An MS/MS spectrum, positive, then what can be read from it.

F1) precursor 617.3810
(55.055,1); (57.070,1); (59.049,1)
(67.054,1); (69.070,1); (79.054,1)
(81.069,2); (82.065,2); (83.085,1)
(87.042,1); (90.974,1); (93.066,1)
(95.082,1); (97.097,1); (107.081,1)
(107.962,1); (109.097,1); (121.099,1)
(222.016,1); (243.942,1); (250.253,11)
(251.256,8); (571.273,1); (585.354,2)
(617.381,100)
Low-mass fragments fit 107.081 C3H11N2O2+, 83.085 C6H11+, 82.065 C5H8N+, 81.069 C6H9+. tR 21.8 min.

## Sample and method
Source: Caenorhabditis elegans
MS platform: Q Exactive HF
Sample: material: worm body (endo-metabolome); method: positive ion mode; genotype: cest-33 mutant
Data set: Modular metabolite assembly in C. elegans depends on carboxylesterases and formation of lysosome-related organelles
Tags: metabolomics, C. elegans, carboxylesterase, biosynthesis, Lysosome related organelles, Gut granules
